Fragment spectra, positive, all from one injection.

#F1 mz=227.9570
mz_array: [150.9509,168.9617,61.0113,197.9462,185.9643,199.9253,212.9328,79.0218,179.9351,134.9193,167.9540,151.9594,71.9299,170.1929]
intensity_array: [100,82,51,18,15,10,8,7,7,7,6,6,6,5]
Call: Likely inorganic or metal-containing ion. Elutes at 0.6 min.

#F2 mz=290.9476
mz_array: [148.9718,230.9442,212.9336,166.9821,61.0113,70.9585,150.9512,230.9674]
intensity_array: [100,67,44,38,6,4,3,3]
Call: Likely inorganic or metal-containing ion. Elutes at 0.6 min.

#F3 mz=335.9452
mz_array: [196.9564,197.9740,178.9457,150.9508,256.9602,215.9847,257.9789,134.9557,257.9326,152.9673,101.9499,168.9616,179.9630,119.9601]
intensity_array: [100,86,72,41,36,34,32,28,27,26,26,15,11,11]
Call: Likely inorganic or metal-containing ion. Elutes at 0.6 min.

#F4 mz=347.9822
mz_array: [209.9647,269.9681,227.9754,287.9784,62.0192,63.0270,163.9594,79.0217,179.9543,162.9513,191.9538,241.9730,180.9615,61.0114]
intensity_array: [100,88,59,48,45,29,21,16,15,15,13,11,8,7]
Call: Likely inorganic or metal-containing ion. Elutes at 0.6 min.

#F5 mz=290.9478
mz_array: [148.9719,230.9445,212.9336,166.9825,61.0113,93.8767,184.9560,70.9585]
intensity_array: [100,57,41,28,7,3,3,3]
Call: Likely inorganic or metal-containing ion. Elutes at 0.6 min.

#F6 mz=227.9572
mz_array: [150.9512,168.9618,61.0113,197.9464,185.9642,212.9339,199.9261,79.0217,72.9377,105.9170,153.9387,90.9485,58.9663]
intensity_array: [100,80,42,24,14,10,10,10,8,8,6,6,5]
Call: Likely inorganic or metal-containing ion. Elutes at 0.6 min.

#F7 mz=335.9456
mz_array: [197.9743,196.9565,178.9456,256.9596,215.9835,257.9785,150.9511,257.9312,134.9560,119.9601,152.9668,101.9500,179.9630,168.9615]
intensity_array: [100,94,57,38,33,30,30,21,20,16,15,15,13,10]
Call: Likely inorganic or metal-containing ion. Elutes at 0.6 min.

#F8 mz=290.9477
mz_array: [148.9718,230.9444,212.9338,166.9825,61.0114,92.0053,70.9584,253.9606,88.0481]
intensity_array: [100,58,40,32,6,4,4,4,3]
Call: Likely inorganic or metal-containing ion. Elutes at 0.7 min.

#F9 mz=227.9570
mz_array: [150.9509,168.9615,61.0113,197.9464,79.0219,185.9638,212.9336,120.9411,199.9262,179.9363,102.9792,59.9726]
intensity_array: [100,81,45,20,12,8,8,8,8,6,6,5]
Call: Likely inorganic or metal-containing ion. Elutes at 0.7 min.

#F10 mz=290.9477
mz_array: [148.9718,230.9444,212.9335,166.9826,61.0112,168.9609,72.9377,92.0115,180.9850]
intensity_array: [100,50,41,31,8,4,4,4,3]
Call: Likely inorganic or metal-containing ion. Elutes at 0.7 min.

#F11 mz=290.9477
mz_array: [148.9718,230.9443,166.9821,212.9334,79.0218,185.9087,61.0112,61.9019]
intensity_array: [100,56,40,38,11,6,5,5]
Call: Likely inorganic or metal-containing ion. Elutes at 0.7 min.

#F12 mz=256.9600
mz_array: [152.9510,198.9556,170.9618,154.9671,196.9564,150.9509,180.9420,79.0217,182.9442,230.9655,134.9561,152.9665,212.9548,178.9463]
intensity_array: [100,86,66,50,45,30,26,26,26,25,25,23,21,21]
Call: Likely inorganic or metal-containing ion. Elutes at 0.8 min.

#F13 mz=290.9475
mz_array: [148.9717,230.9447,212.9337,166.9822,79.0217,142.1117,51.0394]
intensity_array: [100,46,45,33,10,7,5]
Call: Likely inorganic or metal-containing ion. Elutes at 0.8 min.

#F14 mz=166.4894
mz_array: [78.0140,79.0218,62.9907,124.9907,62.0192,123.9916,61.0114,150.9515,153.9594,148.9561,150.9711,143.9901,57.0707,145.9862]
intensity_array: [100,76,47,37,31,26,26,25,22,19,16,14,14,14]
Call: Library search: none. No formula scored well. Elutes at 0.9 min.

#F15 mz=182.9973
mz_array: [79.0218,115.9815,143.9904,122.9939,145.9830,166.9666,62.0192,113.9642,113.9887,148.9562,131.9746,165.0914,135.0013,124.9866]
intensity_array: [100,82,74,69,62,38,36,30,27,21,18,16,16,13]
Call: Probably not a sample metabolite as such: iron adduct ion, FeC4H7N4O+. This scan alone may not settle the call. Elutes at 1.0 min.

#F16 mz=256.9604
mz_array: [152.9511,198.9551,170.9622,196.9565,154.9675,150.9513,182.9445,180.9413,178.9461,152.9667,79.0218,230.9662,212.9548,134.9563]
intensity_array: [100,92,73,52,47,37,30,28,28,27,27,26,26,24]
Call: Likely inorganic or metal-containing ion. Elutes at 1.1 min.

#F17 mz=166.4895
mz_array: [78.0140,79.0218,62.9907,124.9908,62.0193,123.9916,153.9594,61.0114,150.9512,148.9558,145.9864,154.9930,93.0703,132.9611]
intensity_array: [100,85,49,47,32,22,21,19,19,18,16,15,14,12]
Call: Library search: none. No formula scored well. Elutes at 1.1 min.

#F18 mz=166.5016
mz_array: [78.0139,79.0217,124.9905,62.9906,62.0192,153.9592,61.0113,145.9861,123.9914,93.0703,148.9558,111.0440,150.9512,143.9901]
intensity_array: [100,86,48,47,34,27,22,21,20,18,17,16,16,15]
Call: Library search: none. No formula scored well. Elutes at 1.1 min.

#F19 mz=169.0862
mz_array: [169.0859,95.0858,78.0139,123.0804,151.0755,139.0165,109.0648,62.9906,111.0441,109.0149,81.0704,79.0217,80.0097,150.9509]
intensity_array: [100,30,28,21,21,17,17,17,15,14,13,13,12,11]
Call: C9H13O3+; most likely C9H12O3 as [M+H]+. No structure assigned. Elutes at 1.1 min.

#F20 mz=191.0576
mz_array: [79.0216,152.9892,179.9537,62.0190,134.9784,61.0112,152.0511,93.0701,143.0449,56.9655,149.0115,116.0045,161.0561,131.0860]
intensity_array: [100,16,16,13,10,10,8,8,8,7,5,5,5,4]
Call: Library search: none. Candidate ion formulas, none certain: C8H15OS2+ (score 0.13, explains 40%). Elutes at 1.1 min.

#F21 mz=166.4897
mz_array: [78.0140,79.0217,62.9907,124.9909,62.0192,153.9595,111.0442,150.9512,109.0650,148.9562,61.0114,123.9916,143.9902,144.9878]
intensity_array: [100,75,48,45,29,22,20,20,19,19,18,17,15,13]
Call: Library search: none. No formula scored well. Elutes at 1.2 min.

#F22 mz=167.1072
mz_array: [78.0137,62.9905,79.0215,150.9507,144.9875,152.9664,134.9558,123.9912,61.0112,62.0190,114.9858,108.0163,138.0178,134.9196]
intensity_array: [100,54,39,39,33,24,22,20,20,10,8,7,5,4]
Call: C10H15O2+; most likely C10H14O2 as [M+H]+. No structure assigned. Some main peaks are unassigned, so the spectrum may be mixed. Elutes at 1.2 min.

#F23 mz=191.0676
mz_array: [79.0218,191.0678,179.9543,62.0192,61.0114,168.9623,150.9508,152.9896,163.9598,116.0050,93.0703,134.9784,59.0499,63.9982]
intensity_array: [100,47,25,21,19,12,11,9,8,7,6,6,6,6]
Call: Best ion formula, uncertain: C9H12NaO3+. This ion alone may not settle the call. Some main peaks are unassigned, so the spectrum may be mixed. Elutes at 1.2 min.

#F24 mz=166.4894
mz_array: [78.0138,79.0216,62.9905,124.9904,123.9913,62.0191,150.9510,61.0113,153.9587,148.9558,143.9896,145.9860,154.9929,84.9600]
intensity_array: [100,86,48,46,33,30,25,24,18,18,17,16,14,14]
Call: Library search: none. No formula scored well. Elutes at 1.2 min.

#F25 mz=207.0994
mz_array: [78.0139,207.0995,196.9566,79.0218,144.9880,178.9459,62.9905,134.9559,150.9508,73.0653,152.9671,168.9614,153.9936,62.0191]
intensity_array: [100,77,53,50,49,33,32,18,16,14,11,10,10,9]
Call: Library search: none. No formula scored well. Elutes at 1.2 min.

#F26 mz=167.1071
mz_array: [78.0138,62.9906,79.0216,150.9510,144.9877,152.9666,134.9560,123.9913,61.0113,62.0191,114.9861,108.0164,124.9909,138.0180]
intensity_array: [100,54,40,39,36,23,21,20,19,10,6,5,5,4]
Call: C10H15O2+; most likely C10H14O2 as [M+H]+. No structure assigned. Some main peaks are unassigned, so the spectrum may be mixed. Elutes at 1.2 min.

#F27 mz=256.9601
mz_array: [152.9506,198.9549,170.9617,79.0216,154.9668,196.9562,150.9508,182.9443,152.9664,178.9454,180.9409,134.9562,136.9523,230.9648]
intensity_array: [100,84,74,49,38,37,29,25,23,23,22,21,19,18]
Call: Likely inorganic or metal-containing ion. Elutes at 1.3 min.

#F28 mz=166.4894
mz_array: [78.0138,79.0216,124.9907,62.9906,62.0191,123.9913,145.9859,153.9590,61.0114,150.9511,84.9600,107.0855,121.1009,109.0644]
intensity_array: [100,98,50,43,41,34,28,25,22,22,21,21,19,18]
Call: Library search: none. No formula scored well. Elutes at 1.3 min.

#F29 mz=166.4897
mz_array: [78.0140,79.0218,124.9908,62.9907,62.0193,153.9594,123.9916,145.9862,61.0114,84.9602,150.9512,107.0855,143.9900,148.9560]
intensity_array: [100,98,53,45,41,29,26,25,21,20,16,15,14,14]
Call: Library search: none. No formula scored well. Elutes at 1.3 min.

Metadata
Acquired on: LTQ Orbitrap
Preparation in this study: Purified compounds analysed on an LTQ Orbitrap in positive mode.
Sample metadata: method: LTQ Orbitrap, positive mode; material: purified plant natural compounds; run type: standard
Project: MSMS-Chooser-[PF077-STDS-01]
